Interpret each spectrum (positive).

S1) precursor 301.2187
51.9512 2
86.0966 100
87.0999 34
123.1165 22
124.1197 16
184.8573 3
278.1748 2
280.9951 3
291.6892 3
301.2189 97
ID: Best ion formula, uncertain: C16H30NO4+. The selected precursor is its M+1 isotope peak. Eluted at 9.7 min.

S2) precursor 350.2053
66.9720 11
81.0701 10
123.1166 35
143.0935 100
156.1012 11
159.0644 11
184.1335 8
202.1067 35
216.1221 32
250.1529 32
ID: Tentative formulas, best first: C18H28N3O4+ 0.87. If right, neutral C18H27N3O4, [M+H]+. Under C18H28N3O4+: fragments: 216.1221 C10H18NO4+, 202.1067 C9H16NO4+, 184.1335 C10H18NO2+, 159.0644 C7H11O4+, 156.1012 C8H14NO2+, 123.1166 C9H15+, 81.0701 C6H9+. Eluted at 10.4 min.

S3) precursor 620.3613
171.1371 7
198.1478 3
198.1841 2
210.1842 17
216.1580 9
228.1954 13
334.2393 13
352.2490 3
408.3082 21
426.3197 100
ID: Best ion formula, uncertain: C30H54NO12+. Eluted at 14.2 min.
Peak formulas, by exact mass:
m/z 171.1371 C10H19O2+
m/z 210.1842 C13H24NO+
m/z 228.1954 C13H26NO2+
m/z 426.3197 C24H44NO5+ (loss of C6H10O7)

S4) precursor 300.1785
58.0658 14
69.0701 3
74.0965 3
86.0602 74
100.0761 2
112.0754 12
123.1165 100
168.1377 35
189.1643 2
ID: Composition C15H26NO5+; not identified further. A better scan would help confirm this. Eluted at 14.2 min.
Peak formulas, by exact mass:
m/z 58.0658 C3H8N+
m/z 86.0602 C4H8NO+
m/z 112.0754 C6H10NO+ (loss of C9H16O4)
m/z 123.1165 C9H15+ (loss of C6H11NO5)
m/z 168.1377 C10H18NO+ (loss of C5H8O4)

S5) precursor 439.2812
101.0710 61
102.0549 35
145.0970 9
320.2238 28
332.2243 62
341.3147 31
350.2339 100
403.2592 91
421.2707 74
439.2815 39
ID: By mass alone: 145.0970 C6H13N2O2+, 102.0549 C4H8NO2+, 101.0710 C4H9N2O+. Eluted at 15.8 min.

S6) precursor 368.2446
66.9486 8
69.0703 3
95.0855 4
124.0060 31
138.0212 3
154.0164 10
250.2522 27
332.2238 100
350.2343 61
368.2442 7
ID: Tentative formulas, best first: C17H38NO5S+ 0.23. Eluted at 16.4 min.

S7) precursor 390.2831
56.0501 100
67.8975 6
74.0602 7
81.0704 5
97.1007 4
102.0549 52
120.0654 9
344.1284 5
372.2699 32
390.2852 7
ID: By mass alone: 120.0654 C4H10NO3+, 102.0549 C4H8NO2+, 81.0704 C6H9+, 74.0602 C3H8NO+. Eluted at 17.0 min.

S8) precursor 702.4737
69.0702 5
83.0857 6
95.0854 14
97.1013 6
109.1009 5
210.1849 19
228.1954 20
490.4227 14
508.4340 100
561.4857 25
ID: Best ion formula, uncertain: C37H68NO11+. Eluted at 17.0 min.
Peak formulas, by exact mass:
m/z 69.0702 C5H9+
m/z 83.0857 C6H11+
m/z 95.0854 C7H11+
m/z 97.1013 C7H13+
m/z 109.1009 C8H13+
m/z 210.1849 C13H24NO+
m/z 228.1954 C13H26NO2+
m/z 508.4340 C31H58NO4+ (loss of C6H10O7)
m/z 561.4857 C36H65O4+ (loss of CH3NO7)

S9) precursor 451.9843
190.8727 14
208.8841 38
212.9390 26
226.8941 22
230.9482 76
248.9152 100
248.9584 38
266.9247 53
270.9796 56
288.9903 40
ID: Reads as inorganic or metal-containing ion. Eluted at 17.1 min.

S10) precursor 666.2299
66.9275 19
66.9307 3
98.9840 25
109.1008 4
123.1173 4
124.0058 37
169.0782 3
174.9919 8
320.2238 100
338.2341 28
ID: Tentative formulas, best first: C30H42N3O10P2+ 0.33. Eluted at 17.1 min.

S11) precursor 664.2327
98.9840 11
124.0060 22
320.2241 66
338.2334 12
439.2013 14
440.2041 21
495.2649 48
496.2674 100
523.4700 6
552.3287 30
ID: No annotation. Eluted at 17.1 min.

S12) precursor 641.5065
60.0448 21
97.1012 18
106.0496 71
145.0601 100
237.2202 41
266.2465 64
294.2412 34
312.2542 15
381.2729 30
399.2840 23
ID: C36H69N2O7+; most likely C36H68N2O7 as [M+H]+. No structure assigned. Likely class: Carboxylic acids and derivatives. Eluted at 17.2 min.
Peak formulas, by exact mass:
m/z 60.0448 C2H6NO+
m/z 97.1012 C7H13+
m/z 106.0496 C3H8NO3+
m/z 145.0601 C5H9N2O3+
m/z 237.2202 C16H29O+
m/z 266.2465 C17H32NO+
m/z 294.2412 C18H32NO2+
m/z 312.2542 C18H34NO3+
m/z 381.2729 C21H37N2O4+
m/z 399.2840 C21H39N2O5+
Structure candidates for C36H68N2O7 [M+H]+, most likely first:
CC(C)CCCCCCCCCCCC(=O)OC(CCCCCCCCCCC(C)C)CC(=O)NCC(=O)NC(CO)C(=O)O 10%
Topostin D (D640), CCCCCCCCCCCCCC(CC(=O)NCC(=O)NC(CO)C(=O)O)OC(=O)CCCCCCCCCCCC(C)C 8%
not listed 82%

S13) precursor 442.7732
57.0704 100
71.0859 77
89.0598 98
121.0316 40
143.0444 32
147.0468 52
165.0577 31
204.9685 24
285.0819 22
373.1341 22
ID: By mass alone: 143.0444 C5H7N2O3+, 89.0598 C4H9O2+, 71.0859 C5H11+, 57.0704 C4H9+. Eluted at 17.3 min.

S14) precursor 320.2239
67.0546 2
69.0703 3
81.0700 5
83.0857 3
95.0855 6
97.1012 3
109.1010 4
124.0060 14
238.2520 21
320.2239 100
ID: Best ion formula, uncertain: C16H34NO3S+. Eluted at 17.3 min.
Peak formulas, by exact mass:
m/z 67.0546 C5H7+
m/z 69.0703 C5H9+
m/z 81.0700 C6H9+
m/z 83.0857 C6H11+
m/z 95.0855 C7H11+
m/z 97.1012 C7H13+
m/z 109.1010 C8H13+
m/z 124.0060 C2H6NO3S+ (loss of C14H28)
m/z 238.2520 C16H32N+ (loss of H2O3S)
m/z 320.2239 C16H34NO3S+ precursor

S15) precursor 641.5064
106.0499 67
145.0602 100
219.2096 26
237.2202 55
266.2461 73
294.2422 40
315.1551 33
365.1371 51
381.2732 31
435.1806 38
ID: C36H69N2O7+; most likely C36H68N2O7 as [M+H]+. No structure assigned. Likely class: Carboxylic acids and derivatives. Eluted at 17.7 min.
Peak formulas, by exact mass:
m/z 106.0499 C3H8NO3+
m/z 145.0602 C5H9N2O3+
m/z 219.2096 C16H27+
m/z 237.2202 C16H29O+
m/z 294.2422 C18H32NO2+
m/z 315.1551 C14H23N2O6+
m/z 381.2732 C21H37N2O4+
Structure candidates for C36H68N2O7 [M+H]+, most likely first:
CC(C)CCCCCCCCCCCC(=O)OC(CCCCCCCCCCC(C)C)CC(=O)NCC(=O)NC(CO)C(=O)O 10%
Topostin D (D640), CCCCCCCCCCCCCC(CC(=O)NCC(=O)NC(CO)C(=O)O)OC(=O)CCCCCCCCCCCC(C)C 8%
not listed 82%

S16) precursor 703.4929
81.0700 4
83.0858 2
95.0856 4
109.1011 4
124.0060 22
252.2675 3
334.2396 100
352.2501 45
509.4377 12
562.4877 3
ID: Best ion formula, uncertain: C34H75N2O8S2+. This ion alone may not settle the call. Eluted at 17.9 min.

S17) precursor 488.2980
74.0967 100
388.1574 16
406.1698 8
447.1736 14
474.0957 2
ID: By mass alone: 74.0967 C4H12N+. Tentative formulas, best first: C28H42NO6+ 0.15. Eluted at 18.1 min.

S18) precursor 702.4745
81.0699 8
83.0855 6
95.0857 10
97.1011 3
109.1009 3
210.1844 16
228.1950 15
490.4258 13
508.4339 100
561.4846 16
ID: Best ion formula, uncertain: C37H68NO11+. Eluted at 18.1 min.
Peak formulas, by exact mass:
m/z 81.0699 C6H9+
m/z 83.0855 C6H11+
m/z 95.0857 C7H11+
m/z 210.1844 C13H24NO+
m/z 228.1950 C13H26NO2+
m/z 490.4258 C31H56NO3+
m/z 508.4339 C31H58NO4+ (loss of C6H10O7)

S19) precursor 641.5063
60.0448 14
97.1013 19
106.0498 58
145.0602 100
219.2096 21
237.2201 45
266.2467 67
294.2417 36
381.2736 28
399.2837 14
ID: C36H69N2O7+; most likely C36H68N2O7 as [M+H]+. No structure assigned. Likely class: Carboxylic acids and derivatives. Eluted at 18.2 min.
Peak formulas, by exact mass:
m/z 60.0448 C2H6NO+
m/z 97.1013 C7H13+
m/z 106.0498 C3H8NO3+
m/z 145.0602 C5H9N2O3+
m/z 219.2096 C16H27+
m/z 237.2201 C16H29O+
m/z 266.2467 C17H32NO+
m/z 294.2417 C18H32NO2+
m/z 381.2736 C21H37N2O4+
m/z 399.2837 C21H39N2O5+
Structure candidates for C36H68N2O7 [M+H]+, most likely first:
CC(C)CCCCCCCCCCCC(=O)OC(CCCCCCCCCCC(C)C)CC(=O)NCC(=O)NC(CO)C(=O)O 10%
Topostin D (D640), CCCCCCCCCCCCCC(CC(=O)NCC(=O)NC(CO)C(=O)O)OC(=O)CCCCCCCCCCCC(C)C 8%
not listed 82%

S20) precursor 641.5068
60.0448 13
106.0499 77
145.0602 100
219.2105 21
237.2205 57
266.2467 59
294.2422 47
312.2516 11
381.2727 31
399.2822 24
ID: C36H69N2O7+; most likely C36H68N2O7 as [M+H]+. No structure assigned. Likely class: Carboxylic acids and derivatives. Eluted at 19.2 min.
Peak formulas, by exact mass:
m/z 60.0448 C2H6NO+
m/z 106.0499 C3H8NO3+
m/z 145.0602 C5H9N2O3+
m/z 219.2105 C16H27+
m/z 237.2205 C16H29O+
m/z 266.2467 C17H32NO+
m/z 294.2422 C18H32NO2+
Structure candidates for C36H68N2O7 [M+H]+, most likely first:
CC(C)CCCCCCCCCCCC(=O)OC(CCCCCCCCCCC(C)C)CC(=O)NCC(=O)NC(CO)C(=O)O 10%
Topostin D (D640), CCCCCCCCCCCCCC(CC(=O)NCC(=O)NC(CO)C(=O)O)OC(=O)CCCCCCCCCCCC(C)C 8%
not listed 82%

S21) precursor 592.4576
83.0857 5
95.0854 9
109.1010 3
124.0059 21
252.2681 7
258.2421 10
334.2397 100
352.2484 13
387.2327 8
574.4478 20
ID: Tentatively CC(C)CCCCCCCCCCCC(O)C(CS(=O)(=O)O)NC(=O)C(O)CCCCCCCCCCC(C)C or a related isomer (C32H65NO6S, [M+H]+). Likely class: Fatty Acyls. Eluted at 19.4 min.
Peak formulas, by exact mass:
m/z 83.0857 C6H11+
m/z 95.0854 C7H11+
m/z 124.0059 C2H6NO3S+
m/z 252.2681 C17H34N+
m/z 258.2421 C15H32NO2+
m/z 334.2397 C17H36NO3S+
m/z 574.4478 C32H64NO5S+ (loss of H2O)
Structure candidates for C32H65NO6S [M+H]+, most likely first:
CC(C)CCCCCCCCCCCC(O)C(CS(=O)(=O)O)NC(=O)C(O)CCCCCCCCCCC(C)C 35%
CCCCCCCCCCCCCCC(O)C(CS(=O)(=O)O)NC(=O)C(O)CCCCCCCCCCCCC 12%
not listed 53%

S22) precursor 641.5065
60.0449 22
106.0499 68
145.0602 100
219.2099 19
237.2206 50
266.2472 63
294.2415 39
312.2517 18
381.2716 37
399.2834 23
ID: C36H69N2O7+; most likely C36H68N2O7 as [M+H]+. No structure assigned. Likely class: Carboxylic acids and derivatives. Eluted at 19.5 min.
Peak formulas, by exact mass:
m/z 60.0449 C2H6NO+
m/z 106.0499 C3H8NO3+
m/z 145.0602 C5H9N2O3+
m/z 219.2099 C16H27+
m/z 237.2206 C16H29O+
m/z 266.2472 C17H32NO+
m/z 294.2415 C18H32NO2+
m/z 312.2517 C18H34NO3+
m/z 399.2834 C21H39N2O5+
Structure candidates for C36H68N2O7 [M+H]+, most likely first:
CC(C)CCCCCCCCCCCC(=O)OC(CCCCCCCCCCC(C)C)CC(=O)NCC(=O)NC(CO)C(=O)O 10%
Topostin D (D640), CCCCCCCCCCCCCC(CC(=O)NCC(=O)NC(CO)C(=O)O)OC(=O)CCCCCCCCCCCC(C)C 8%
not listed 82%

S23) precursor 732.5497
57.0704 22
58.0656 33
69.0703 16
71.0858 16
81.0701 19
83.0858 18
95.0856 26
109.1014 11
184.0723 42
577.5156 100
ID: Composition C40H79NO8P+; not identified further. Likely class: Glycerophospholipids. Eluted at 19.7 min.
Peak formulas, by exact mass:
m/z 57.0704 C4H9+
m/z 58.0656 C3H8N+
m/z 69.0703 C5H9+
m/z 71.0858 C5H11+
m/z 81.0701 C6H9+
m/z 83.0858 C6H11+
m/z 95.0856 C7H11+
m/z 109.1014 C8H13+
m/z 184.0723 C5H15NO4P+

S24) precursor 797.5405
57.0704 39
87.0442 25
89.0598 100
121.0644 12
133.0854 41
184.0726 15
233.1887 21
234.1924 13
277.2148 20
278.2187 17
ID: C40H78NO14+; most likely C40H74O14 as [M+NH4]+. No structure assigned. The selected precursor is its M+1 isotope peak. Eluted at 19.8 min.

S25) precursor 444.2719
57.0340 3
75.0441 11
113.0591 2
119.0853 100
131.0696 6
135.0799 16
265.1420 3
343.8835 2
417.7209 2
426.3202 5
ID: Tentative formulas, best first: C26H38NO5+ 0.86. Under C26H38NO5+: fragments: 135.0799 C9H11O+, 131.0696 C6H11O3+, 119.0853 C9H11+, 75.0441 C3H7O2+. Eluted at 19.8 min.

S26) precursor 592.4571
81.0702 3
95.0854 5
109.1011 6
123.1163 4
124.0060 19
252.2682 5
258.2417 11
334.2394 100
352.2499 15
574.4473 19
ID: Tentatively CC(C)CCCCCCCCCCCC(O)C(CS(=O)(=O)O)NC(=O)C(O)CCCCCCCCCCC(C)C or a related isomer (C32H65NO6S, [M+H]+). Likely class: Fatty Acyls. Eluted at 19.9 min.
Peak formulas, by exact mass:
m/z 95.0854 C7H11+
m/z 109.1011 C8H13+
m/z 124.0060 C2H6NO3S+
m/z 252.2682 C17H34N+
m/z 258.2417 C15H32NO2+
m/z 334.2394 C17H36NO3S+
m/z 352.2499 C17H38NO4S+
m/z 574.4473 C32H64NO5S+ (loss of H2O)
Structure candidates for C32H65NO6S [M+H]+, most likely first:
CC(C)CCCCCCCCCCCC(O)C(CS(=O)(=O)O)NC(=O)C(O)CCCCCCCCCCC(C)C 35%
CCCCCCCCCCCCCCC(O)C(CS(=O)(=O)O)NC(=O)C(O)CCCCCCCCCCCCC 12%
not listed 53%

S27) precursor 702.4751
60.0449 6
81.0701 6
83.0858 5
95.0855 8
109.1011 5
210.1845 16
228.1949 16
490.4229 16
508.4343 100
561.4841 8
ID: Best ion formula, uncertain: C37H68NO11+. Eluted at 19.9 min.
Peak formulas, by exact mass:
m/z 60.0449 C2H6NO+
m/z 81.0701 C6H9+
m/z 83.0858 C6H11+
m/z 95.0855 C7H11+
m/z 109.1011 C8H13+
m/z 210.1845 C13H24NO+
m/z 228.1949 C13H26NO2+
m/z 508.4343 C31H58NO4+ (loss of C6H10O7)

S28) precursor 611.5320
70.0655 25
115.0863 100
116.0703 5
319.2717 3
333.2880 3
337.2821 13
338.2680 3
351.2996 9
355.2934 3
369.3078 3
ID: C36H71N2O5+; most likely C36H70N2O5 as [M+H]+. No structure assigned. Likely class: Carboxylic acids and derivatives. Eluted at 20.0 min.
Peak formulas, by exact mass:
m/z 70.0655 C4H8N+
m/z 115.0863 C5H11N2O+
m/z 116.0703 C5H10NO2+
m/z 351.2996 C21H39N2O2+
Structure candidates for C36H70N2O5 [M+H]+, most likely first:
CCCCCCCCCCCCCCCC(=O)OC(CCCCCCC)CCCCCCC(=O)NC(CCCN)C(=O)O 9%
CCCCCCCCCCCCCC(CC(=O)NC(CCCN)C(=O)O)OC(=O)CCCCCCCCCCCC(C)C (in silico) 4%
not listed 87%

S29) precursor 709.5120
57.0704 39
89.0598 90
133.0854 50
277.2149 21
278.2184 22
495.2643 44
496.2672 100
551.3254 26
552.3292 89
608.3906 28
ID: By mass alone: 133.0854 C6H13O3+, 89.0598 C4H9O2+, 57.0704 C4H9+. Eluted at 20.0 min.

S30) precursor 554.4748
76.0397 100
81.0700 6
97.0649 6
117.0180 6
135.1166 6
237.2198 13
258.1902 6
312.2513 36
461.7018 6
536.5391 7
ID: Tentatively CC(C)CCCCCCCCCCCC(=O)OC(CCCCCCCCCCC(C)C)CC(=O)NCC(=O)O or a related isomer (C33H63NO5, [M+H]+). Likely class: Carboxylic acids and derivatives. Eluted at 20.2 min.
Peak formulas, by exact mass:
m/z 76.0397 C2H6NO2+
m/z 81.0700 C6H9+
m/z 97.0649 C6H9O+
m/z 117.0180 C4H5O4+
m/z 135.1166 C10H15+
Structure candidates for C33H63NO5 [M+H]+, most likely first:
Topostin B-553, CCCCCCCCCCCCCC(CC(=O)NCC(=O)O)OC(=O)CCCCCCCCCCCC(C)C 13%
CC(C)CCCCCCCCCCCC(=O)OC(CCCCCCCCCCC(C)C)CC(=O)NCC(=O)O 10%
not listed 77%

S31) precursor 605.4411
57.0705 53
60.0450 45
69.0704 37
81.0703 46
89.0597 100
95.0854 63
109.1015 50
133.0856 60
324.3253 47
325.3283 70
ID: By mass alone: 133.0856 C6H13O3+, 109.1015 C8H13+, 95.0854 C7H11+, 89.0597 C4H9O2+, 81.0703 C6H9+. Eluted at 20.3 min.

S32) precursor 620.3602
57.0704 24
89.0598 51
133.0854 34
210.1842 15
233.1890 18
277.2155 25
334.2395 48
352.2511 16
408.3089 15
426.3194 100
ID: Best ion formula, uncertain: C30H54NO12+. Eluted at 20.3 min.
Peak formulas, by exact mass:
m/z 57.0704 C4H9+
m/z 89.0598 C4H9O2+
m/z 133.0854 C6H13O3+
m/z 210.1842 C13H24NO+
m/z 233.1890 C16H25O+
m/z 277.2155 C18H29O2+
m/z 408.3089 C24H42NO4+
m/z 426.3194 C24H44NO5+ (loss of C6H10O7)

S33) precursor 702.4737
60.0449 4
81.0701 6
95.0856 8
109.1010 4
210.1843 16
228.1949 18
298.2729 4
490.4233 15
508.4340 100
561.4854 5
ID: Best ion formula, uncertain: C37H68NO11+. Eluted at 20.4 min.
Peak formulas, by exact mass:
m/z 60.0449 C2H6NO+
m/z 81.0701 C6H9+
m/z 95.0856 C7H11+
m/z 109.1010 C8H13+
m/z 210.1843 C13H24NO+
m/z 228.1949 C13H26NO2+
m/z 298.2729 C18H36NO2+
m/z 490.4233 C31H56NO3+
m/z 508.4340 C31H58NO4+ (loss of C6H10O7)
m/z 561.4854 C36H65O4+ (loss of CH3NO7)

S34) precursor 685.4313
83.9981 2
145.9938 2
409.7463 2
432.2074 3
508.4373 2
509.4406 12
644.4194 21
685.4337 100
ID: Composition C42H63NaO4P+; not identified further. This ion alone may not settle the call. Eluted at 20.6 min.

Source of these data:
Organism: Polaribacter dokdonensis
MS platform: Q Exactive Plus
Preparation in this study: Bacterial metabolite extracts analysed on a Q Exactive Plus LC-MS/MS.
Setting: Wadden Sea isolate
Material: bacterial metabolite extract
Dataset: microbeMASST submission MPI Bremen
Tags: Bacteria, Metabolite extract
